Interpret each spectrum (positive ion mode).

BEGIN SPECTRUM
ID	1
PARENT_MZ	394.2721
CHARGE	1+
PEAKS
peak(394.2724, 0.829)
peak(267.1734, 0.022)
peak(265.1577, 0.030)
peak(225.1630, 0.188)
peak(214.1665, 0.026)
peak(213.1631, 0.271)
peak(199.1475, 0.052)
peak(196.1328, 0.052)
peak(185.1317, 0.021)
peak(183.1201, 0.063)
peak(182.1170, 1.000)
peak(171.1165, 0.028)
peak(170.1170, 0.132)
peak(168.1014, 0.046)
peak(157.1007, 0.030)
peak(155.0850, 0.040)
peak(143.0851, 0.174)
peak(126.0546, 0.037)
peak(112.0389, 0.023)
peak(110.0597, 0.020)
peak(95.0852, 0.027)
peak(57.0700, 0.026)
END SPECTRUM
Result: Best ion formula, uncertain: C26H36NO2+. RT 496 s.
Annotated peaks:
  394.2724 = precursor
  225.1630 = C17H21+
  213.1631 = C16H21+
  199.1475 = C15H19+
  196.1328 = C11H18NO2+
  182.1170 = C10H16NO2+
  170.1170 = C9H16NO2+
  168.1014 = C9H14NO2+
  155.0850 = C12H11+
  143.0851 = C11H11+

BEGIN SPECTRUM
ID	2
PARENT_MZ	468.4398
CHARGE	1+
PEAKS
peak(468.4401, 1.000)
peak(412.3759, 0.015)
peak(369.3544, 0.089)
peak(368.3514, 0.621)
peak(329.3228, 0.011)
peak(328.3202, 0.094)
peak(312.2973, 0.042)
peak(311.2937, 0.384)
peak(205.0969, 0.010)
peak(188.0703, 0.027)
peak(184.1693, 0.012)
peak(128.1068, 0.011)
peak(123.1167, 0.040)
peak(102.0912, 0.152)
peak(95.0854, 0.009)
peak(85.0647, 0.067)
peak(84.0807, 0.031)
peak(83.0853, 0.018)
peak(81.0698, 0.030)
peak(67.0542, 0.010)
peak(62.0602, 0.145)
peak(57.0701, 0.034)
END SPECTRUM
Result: Likely CCCCCCCCCCCCCCCCCC(=O)OCCN1C(C)(C)CC(O)CC1(C)C or a close isomer (C29H57NO3, [M+H]+). RT 495 s.
Chance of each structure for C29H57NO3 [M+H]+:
  CCCCCCCCCCCCCCCCCC(=O)OCCN1C(C)(C)CC(O)CC1(C)C 0.71
  other 0.29
Annotated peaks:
  468.4401 = precursor
  368.3514 = C23H46NO2+
  328.3202 = C20H42NO2+
  311.2937 = C20H39O2+
  123.1167 = C9H15+
  102.0912 = C5H12NO+
  85.0647 = C5H9O+
  84.0807 = C5H10N+
  81.0698 = C6H9+
  62.0602 = C2H8NO+
  57.0701 = C4H9+

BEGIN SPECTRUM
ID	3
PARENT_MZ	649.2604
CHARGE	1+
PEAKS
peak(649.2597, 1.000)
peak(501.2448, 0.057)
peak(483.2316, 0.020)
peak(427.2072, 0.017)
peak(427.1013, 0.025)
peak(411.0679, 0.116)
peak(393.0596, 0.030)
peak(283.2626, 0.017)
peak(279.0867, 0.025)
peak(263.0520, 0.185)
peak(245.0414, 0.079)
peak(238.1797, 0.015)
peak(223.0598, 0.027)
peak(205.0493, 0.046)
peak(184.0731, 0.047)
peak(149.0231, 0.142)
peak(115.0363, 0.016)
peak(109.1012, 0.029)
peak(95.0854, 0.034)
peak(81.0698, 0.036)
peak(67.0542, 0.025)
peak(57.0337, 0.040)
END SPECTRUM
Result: Likely formula C34H42O11 ([M+Na]+, ion C34H42NaO11+). RT 493 s.
Annotated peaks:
  649.2597 = precursor
  501.2448 = C26H38NaO8+
  427.2072 = C23H32NaO6+
  427.1013 = C22H19O9+
  411.0679 = C19H16NaO9+
  393.0596 = C21H13O8+
  283.2626 = C18H35O2+
  279.0867 = C14H15O6+
  263.0520 = C11H12NaO6+
  245.0414 = C11H10NaO5+
  223.0598 = C11H11O5+
  205.0493 = C11H9O4+
  184.0731 = C9H12O4+•
  149.0231 = C8H5O3+
  115.0363 = C3H8NaO3+
  109.1012 = C8H13+
  95.0854 = C7H11+
  81.0698 = C6H9+
  67.0542 = C5H7+
  57.0337 = C3H5O+

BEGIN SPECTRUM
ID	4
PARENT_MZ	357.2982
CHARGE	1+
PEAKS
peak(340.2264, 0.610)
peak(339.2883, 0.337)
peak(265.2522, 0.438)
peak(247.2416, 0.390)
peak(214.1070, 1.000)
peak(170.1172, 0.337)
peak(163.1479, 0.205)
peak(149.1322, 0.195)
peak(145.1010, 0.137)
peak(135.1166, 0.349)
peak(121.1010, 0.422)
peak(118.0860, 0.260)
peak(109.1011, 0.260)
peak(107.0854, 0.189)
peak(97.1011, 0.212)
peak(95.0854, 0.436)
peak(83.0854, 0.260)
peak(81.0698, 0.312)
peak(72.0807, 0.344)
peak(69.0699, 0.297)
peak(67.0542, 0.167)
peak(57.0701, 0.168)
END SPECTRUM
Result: Ion formula C21H41O4+; adduct and structure open. Class: Glycerolipids. RT 491 s.
Annotated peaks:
  339.2883 = C21H39O3+ (H2O lost)
  265.2522 = C18H33O+ (C3H8O3 lost)
  247.2416 = C18H31+
  163.1479 = C12H19+
  149.1322 = C11H17+
  145.1010 = C11H13+
  135.1166 = C10H15+
  109.1011 = C8H13+
  107.0854 = C8H11+
  97.1011 = C7H13+
  95.0854 = C7H11+
  83.0854 = C6H11+
  81.0698 = C6H9+
  69.0699 = C5H9+
  67.0542 = C5H7+
  57.0701 = C4H9+

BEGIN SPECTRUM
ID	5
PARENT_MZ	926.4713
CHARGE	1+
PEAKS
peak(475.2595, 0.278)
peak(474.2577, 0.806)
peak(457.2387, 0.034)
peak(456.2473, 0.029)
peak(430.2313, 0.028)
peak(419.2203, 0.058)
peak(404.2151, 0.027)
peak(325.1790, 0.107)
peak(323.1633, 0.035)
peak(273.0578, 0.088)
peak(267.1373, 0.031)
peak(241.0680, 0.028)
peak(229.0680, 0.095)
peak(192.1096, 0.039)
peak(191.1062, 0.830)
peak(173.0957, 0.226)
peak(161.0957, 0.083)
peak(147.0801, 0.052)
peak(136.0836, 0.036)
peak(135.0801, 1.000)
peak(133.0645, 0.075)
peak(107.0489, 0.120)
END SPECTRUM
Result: Small ions: 135.0801 C9H11O+, 107.0489 C7H7O+. RT 501 s.

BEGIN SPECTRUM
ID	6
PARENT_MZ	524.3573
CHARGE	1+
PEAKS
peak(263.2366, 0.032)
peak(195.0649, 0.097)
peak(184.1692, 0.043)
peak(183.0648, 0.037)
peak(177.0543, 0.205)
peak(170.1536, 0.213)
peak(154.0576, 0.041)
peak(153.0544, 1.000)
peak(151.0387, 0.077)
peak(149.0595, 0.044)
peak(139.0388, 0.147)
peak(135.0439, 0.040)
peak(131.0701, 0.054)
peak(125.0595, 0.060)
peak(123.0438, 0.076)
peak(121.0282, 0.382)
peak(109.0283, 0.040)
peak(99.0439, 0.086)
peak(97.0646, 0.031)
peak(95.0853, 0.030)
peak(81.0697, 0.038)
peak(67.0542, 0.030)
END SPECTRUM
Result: Best ion formula, uncertain: C29H50NO7+. RT 491 s.
Annotated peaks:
  195.0649 = C10H11O4+
  184.1692 = C11H22NO+
  177.0543 = C10H9O3+
  170.1536 = C10H20NO+
  153.0544 = C8H9O3+
  151.0387 = C8H7O3+
  149.0595 = C9H9O2+
  139.0388 = C7H7O3+
  135.0439 = C8H7O2+
  131.0701 = C6H11O3+
  125.0595 = C7H9O2+
  123.0438 = C7H7O2+
  121.0282 = C7H5O2+
  99.0439 = C5H7O2+

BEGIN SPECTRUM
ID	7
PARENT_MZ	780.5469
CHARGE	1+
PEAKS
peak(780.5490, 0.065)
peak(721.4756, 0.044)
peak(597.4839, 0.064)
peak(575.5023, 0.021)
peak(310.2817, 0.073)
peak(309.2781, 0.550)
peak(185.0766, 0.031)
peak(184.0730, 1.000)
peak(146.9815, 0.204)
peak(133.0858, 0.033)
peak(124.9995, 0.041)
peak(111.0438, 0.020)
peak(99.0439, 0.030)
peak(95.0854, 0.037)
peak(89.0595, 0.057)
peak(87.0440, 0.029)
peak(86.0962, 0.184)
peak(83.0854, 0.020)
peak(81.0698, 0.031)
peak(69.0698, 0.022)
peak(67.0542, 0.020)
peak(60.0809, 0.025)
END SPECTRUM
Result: Best ion formula, uncertain: C42H80NNaO8P+. RT 500 s.
Annotated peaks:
  780.5490 = precursor
  721.4756 = C39H71NaO8P+ (C3H9N lost)
  309.2781 = C20H37O2+
  146.9815 = C2H5NaO4P+
  86.0962 = C5H12N+

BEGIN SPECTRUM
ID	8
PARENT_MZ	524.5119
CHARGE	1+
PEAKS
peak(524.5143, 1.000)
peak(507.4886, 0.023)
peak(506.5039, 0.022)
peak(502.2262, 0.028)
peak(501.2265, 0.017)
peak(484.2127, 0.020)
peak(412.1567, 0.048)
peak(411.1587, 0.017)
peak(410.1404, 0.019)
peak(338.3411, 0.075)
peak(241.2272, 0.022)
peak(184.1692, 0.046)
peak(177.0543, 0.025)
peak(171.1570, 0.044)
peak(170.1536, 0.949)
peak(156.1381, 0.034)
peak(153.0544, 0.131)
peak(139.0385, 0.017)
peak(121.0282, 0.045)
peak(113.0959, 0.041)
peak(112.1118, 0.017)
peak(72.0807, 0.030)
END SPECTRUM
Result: Likely formula C32H65N3O2 ([M+H]+, ion C32H66N3O2+). RT 496 s.
Annotated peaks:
  524.5143 = precursor
  338.3411 = C22H44NO+
  184.1692 = C11H22NO+
  170.1536 = C10H20NO+
  121.0282 = C7H5O2+
  113.0959 = C7H13O+

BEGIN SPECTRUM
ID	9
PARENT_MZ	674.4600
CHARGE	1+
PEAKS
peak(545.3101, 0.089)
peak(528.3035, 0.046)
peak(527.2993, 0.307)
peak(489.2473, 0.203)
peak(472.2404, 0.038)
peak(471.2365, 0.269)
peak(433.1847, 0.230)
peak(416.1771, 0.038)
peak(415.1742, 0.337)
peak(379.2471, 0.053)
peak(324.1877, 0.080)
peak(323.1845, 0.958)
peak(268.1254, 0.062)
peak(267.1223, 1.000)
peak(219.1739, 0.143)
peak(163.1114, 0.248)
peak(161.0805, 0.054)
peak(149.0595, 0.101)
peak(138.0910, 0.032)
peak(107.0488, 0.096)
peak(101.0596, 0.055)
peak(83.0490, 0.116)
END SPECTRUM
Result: [M+NH4]+ of C39H60O8, probably CC(C)(C)c1cc(CCC(=O)OCC(CO)(CO)COC(=O)CCc2cc(C(C)(C)C)c(O)c(C(C)(C)C)c2)cc(C(C)(C)C)c1O. RT 489 s.
Chance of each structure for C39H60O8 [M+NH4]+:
  CC(C)(C)c1cc(CCC(=O)OCC(CO)(CO)COC(=O)CCc2cc(C(C)(C)C)c(O)c(C(C)(C)C)c2)cc(C(C)(C)C)c1O 0.77
  other 0.23
Annotated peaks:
  545.3101 = C31H45O8+
  489.2473 = C27H37O8+
  433.1847 = C23H29O8+
  379.2471 = C22H35O5+
  323.1845 = C18H27O5+
  267.1223 = C14H19O5+
  219.1739 = C15H23O+
  163.1114 = C11H15O+
  161.0805 = C7H13O4+
  149.0595 = C9H9O2+
  107.0488 = C7H7O+ hydroxybenzyl
  101.0596 = C5H9O2+
  83.0490 = C5H7O+

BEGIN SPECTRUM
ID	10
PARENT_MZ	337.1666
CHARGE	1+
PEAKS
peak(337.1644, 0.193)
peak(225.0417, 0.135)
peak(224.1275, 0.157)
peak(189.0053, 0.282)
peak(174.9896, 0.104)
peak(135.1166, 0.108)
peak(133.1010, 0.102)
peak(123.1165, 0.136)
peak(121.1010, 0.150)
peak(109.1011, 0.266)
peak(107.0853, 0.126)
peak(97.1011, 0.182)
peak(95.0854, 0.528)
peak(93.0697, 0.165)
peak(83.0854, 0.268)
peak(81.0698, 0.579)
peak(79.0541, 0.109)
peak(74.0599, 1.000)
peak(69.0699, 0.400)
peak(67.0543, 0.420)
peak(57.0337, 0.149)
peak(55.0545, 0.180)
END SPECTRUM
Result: Likely nickel adduct ion: NiC18H31O2+. This scan alone may not settle the call. RT 490 s.

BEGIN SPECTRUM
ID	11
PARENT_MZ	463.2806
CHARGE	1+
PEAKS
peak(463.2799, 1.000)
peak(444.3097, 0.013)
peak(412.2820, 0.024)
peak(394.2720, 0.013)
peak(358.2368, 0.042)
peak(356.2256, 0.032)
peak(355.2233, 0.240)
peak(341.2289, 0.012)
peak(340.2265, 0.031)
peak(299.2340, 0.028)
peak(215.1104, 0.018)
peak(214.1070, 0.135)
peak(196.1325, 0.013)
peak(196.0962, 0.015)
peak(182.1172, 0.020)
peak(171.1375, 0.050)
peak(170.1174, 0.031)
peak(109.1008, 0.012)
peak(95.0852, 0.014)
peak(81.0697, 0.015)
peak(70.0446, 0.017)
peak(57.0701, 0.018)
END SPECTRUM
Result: Likely formula C28H40O4 ([M+Na]+, ion C28H40NaO4+). RT 493 s.
Annotated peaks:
  463.2799 = precursor
  355.2233 = C21H32NaO3+
  299.2340 = C19H32NaO+
  171.1375 = C10H19O2+
  109.1008 = C8H13+
  95.0852 = C7H11+
  81.0697 = C6H9+
  57.0701 = C4H9+

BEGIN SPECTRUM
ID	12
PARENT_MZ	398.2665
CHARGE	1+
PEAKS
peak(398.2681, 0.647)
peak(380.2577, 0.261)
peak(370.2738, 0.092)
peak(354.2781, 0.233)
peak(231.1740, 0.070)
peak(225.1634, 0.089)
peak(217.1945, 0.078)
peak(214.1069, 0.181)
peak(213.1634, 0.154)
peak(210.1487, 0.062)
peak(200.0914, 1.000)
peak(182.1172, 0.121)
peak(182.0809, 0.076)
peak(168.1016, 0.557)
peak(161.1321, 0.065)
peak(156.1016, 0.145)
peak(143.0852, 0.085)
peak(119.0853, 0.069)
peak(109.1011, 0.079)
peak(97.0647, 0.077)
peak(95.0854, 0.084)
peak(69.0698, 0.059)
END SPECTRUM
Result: Best ion formula, uncertain: C25H36NO3+. RT 502 s.
Chance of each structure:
  CC1CC(C)C2C(C=CC(C3(C)OC3C)C2C(=O)C2=C(O)C(C(C)C)N(C)C2=O)C1 as [M+H-H2O]+ 0.14
  CC=C(C)C1C(C)=CC2C=CCC(C)C2C1C(O)=C1C(=O)C(C(C)C)N(C)C1=O as [M+H]+ (in silico) 0.04
  other 0.82
Annotated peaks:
  398.2681 = precursor
  380.2577 = C25H34NO2+ (H2O lost)
  370.2738 = C24H36NO2+ (CO lost)
  354.2781 = C24H36NO+ (CO2 lost)
  231.1740 = C16H23O+
  225.1634 = C17H21+
  217.1945 = C16H25+
  213.1634 = C16H21+
  210.1487 = C12H20NO2+
  182.1172 = C10H16NO2+
  182.0809 = C9H12NO3+
  168.1016 = C9H14NO2+
  161.1321 = C12H17+
  156.1016 = C8H14NO2+
  143.0852 = C11H11+
  119.0853 = C9H11+
  109.1011 = C8H13+
  97.0647 = C6H9O+
  95.0854 = C7H11+
  69.0698 = C5H9+

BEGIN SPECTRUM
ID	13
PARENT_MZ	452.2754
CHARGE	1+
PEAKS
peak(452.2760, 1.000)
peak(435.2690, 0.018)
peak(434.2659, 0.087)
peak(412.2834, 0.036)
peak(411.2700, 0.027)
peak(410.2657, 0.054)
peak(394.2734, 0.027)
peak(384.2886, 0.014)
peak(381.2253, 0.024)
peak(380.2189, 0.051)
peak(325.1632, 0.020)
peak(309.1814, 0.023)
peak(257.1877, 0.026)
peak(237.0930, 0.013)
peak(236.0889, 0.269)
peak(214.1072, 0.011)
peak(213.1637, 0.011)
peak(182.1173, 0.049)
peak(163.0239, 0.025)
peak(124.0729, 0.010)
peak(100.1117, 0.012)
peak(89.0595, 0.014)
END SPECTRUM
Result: [M+Na]+ of C26H39NO4; a weak lead is Antibiotic PF 1052, CCC(C)C1C(=O)C(=C(O)C2C3C(C)CC(C)CC3C=CC2C2(C)OC2C)C(=O)N1C or something close to it. This scan alone may not settle the call. RT 495 s.
Chance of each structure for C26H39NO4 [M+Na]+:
  Antibiotic PF 1052, CCC(C)C1C(=O)C(=C(O)C2C3C(C)CC(C)CC3C=CC2C2(C)OC2C)C(=O)N1C 0.60
  C=C(C(C)O)C1C=CC2CC(C)CC(C)C2C1C(O)=C1C(=O)C(C(C)CC)N(C)C1=O 0.06
  CC1=CC2CC(C)CC(C)C2C(C(=O)C2=C(O)C(C(C)C)N(C)C2=O)C1C1(C)OC1C 0.05
  other 0.29
Annotated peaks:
  452.2760 = precursor
  434.2659 = C26H37NNaO3+ (H2O lost)
  412.2834 = C26H38NO3+ (HNaO lost)
  410.2657 = C24H37NNaO3+ (C2H2O lost)
  394.2734 = C26H36NO2+ (H3NaO2 lost)
  384.2886 = C25H38NO2+ (CHNaO2 lost)
  380.2189 = C22H31NNaO3+ (C4H8O lost)
  309.1814 = C19H26NaO2+
  257.1877 = C16H26NaO+
  236.0889 = C10H15NNaO4+
  214.1072 = C10H16NO4+
  213.1637 = C16H21+
  182.1173 = C10H16NO2+
  100.1117 = C6H14N+

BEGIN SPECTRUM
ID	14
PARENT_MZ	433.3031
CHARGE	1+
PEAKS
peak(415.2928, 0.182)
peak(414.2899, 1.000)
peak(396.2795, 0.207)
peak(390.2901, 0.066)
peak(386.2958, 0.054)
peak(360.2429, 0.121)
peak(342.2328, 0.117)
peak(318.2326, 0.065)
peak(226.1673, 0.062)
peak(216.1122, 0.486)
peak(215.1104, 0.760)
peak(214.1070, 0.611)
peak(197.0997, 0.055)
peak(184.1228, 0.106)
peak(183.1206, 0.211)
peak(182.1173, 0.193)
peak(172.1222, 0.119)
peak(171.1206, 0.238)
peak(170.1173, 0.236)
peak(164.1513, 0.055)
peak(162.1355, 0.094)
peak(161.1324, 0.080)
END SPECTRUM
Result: Small ions: 170.1173 C9H16NO2+, 161.1324 C12H17+. RT 495 s.

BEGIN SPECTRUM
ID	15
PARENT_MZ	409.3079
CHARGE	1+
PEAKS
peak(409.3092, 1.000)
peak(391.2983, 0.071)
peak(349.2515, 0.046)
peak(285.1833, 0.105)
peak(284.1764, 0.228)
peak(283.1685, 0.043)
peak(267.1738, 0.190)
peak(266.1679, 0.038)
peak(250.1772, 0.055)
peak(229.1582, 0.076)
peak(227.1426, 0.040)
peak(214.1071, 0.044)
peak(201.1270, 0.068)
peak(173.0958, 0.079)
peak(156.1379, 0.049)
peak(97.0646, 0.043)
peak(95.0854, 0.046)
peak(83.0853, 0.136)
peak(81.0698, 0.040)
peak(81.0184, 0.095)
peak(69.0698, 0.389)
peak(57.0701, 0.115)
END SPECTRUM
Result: Best ion formula, uncertain: C28H41O2+. RT 501 s.
Annotated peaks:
  409.3092 = precursor
  391.2983 = C28H39O+ (H2O lost)
  349.2515 = C25H33O+ (C3H8O lost)
  284.1764 = C19H24O2+•
  283.1685 = C19H23O2+
  267.1738 = C19H23O+
  229.1582 = C16H21O+
  227.1426 = C16H19O+
  201.1270 = C14H17O+
  173.0958 = C12H13O+
  97.0646 = C6H9O+
  95.0854 = C7H11+
  83.0853 = C6H11+
  81.0698 = C6H9+
  69.0698 = C5H9+
  57.0701 = C4H9+

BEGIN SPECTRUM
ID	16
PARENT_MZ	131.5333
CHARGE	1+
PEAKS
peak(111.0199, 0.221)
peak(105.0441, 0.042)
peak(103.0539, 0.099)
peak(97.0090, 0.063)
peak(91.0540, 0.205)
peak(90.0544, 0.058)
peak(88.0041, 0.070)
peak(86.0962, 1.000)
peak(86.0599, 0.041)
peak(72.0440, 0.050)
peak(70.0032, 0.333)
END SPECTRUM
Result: No confident match or formula. RT 501 s.

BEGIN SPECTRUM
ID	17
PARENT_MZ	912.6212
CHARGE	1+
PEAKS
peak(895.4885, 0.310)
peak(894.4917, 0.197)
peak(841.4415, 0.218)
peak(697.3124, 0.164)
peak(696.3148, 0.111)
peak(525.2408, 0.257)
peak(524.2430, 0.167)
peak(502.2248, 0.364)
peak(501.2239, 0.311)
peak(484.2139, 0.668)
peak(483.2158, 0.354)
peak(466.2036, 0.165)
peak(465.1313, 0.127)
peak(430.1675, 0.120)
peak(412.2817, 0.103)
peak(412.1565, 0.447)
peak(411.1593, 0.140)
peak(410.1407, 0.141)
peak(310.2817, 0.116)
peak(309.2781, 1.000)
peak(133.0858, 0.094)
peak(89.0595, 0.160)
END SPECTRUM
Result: Best ion formula, uncertain: C46H90NO16+. This scan alone may not settle the call. RT 497 s.
Annotated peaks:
  525.2408 = C22H39NO13+•
  466.2036 = C20H34O12+•
  412.2817 = C23H40O6+•
  411.1593 = C27H23O4+
  410.1407 = C16H26O12+•
  309.2781 = C20H37O2+
  133.0858 = C6H13O3+
  89.0595 = C4H9O2+

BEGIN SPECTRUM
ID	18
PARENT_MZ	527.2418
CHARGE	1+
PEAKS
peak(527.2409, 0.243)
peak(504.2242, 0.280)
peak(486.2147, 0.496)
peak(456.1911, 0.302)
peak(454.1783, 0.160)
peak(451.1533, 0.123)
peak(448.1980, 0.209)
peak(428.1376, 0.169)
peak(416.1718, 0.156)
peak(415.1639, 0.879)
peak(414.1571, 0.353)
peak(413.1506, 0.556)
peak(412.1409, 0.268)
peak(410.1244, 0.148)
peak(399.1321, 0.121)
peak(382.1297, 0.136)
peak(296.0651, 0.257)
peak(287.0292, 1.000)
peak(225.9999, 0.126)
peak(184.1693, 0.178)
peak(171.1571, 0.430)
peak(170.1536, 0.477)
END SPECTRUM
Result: Small ions: 170.1536 C10H20NO+. RT 496 s.

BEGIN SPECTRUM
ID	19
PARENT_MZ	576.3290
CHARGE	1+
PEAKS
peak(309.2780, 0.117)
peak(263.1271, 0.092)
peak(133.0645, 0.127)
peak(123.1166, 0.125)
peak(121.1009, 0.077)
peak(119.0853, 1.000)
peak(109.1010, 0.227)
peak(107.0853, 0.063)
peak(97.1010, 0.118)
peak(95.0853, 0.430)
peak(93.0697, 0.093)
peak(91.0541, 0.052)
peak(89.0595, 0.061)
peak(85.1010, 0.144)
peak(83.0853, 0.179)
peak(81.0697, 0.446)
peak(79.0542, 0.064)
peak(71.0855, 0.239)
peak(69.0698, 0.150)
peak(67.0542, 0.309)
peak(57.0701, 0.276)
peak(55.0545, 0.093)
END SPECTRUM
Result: Small ions: 123.1166 C9H15+, 119.0853 C9H11+, 109.1010 C8H13+, 107.0853 C8H11+, 97.1010 C7H13+, 95.0853 C7H11+, 93.0697 C7H9+, 91.0541 C7H7+, 89.0595 C4H9O2+, 85.1010 C6H13+, 83.0853 C6H11+, 81.0697 C6H9+, 79.0542 C6H7+, 71.0855 C5H11+, 69.0698 C5H9+, 67.0542 C5H7+, 57.0701 C4H9+, 55.0545 C4H7+. Formula candidates: C28H51NO9P+, score 0.47; C35H46NO6+, score 0.09. RT 492 s.

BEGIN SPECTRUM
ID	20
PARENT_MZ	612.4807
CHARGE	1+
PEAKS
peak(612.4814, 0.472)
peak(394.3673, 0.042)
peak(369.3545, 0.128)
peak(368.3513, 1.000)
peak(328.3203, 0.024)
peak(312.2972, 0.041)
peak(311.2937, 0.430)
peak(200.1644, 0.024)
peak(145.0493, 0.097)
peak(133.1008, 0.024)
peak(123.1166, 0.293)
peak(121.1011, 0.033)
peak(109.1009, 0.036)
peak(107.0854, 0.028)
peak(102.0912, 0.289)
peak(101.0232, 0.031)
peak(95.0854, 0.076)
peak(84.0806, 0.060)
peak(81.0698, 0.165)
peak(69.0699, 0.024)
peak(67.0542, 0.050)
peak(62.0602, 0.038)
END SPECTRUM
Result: Best ion formula, uncertain: C35H66NO7+. RT 491 s.
Chance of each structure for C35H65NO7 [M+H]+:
  CCCCCCCCCCCCCCCCCC(=O)OCCN1C(C)(C)CC(OC(=O)CCC(=O)OCCO)CC1(C)C (in silico) 0.20
  other 0.80
Annotated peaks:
  612.4814 = precursor
  394.3673 = C25H48NO2+
  368.3513 = C23H46NO2+
  311.2937 = C20H39O2+
  145.0493 = C6H9O4+
  123.1166 = C9H15+
  102.0912 = C5H12NO+
  95.0854 = C7H11+
  84.0806 = C5H10N+
  81.0698 = C6H9+
  67.0542 = C5H7+

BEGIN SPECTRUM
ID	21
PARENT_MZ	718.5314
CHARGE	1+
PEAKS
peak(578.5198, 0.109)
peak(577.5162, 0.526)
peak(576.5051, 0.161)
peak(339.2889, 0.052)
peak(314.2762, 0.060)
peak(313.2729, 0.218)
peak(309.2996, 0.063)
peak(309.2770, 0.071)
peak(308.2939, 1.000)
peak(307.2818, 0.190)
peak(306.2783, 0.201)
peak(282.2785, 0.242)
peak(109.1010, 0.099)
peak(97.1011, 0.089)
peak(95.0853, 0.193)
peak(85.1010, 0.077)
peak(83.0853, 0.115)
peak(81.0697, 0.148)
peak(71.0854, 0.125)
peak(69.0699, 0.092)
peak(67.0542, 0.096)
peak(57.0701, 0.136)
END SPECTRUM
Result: Small ions: 109.1010 C8H13+, 97.1011 C7H13+, 95.0853 C7H11+, 85.1010 C6H13+, 83.0853 C6H11+, 81.0697 C6H9+, 71.0854 C5H11+, 69.0699 C5H9+, 67.0542 C5H7+, 57.0701 C4H9+. RT 500 s.

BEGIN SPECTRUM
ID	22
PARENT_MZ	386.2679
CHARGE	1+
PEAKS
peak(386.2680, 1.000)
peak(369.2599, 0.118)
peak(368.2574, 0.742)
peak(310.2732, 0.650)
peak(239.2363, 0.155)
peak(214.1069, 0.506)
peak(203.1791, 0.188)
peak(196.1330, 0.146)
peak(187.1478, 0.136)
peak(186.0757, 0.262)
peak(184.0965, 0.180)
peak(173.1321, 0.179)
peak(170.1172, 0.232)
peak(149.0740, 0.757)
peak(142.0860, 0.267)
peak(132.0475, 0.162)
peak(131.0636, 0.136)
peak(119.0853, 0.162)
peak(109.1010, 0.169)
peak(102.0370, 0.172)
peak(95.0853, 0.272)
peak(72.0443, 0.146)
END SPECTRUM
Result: Likely formula C24H35NO3 ([M+H]+, ion C24H36NO3+). RT 490 s.
Annotated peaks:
  386.2680 = precursor
  368.2574 = C24H34NO2+ (H2O lost)
  239.2363 = C16H31O+
  203.1791 = C15H23+
  196.1330 = C11H18NO2+
  187.1478 = C14H19+
  184.0965 = C9H14NO3+
  173.1321 = C13H17+
  170.1172 = C9H16NO2+
  142.0860 = C7H12NO2+
  119.0853 = C9H11+
  109.1010 = C8H13+
  95.0853 = C7H11+
  72.0443 = C3H6NO+

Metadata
Organism or sample type: Alternaria
Mass spectrometer: Q Exactive
Time: 3 weeks
Extract: ethyl acetate
Method: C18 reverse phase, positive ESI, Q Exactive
Material: fungal culture extract
Title: Chemical and Genetic Fungal Diversity
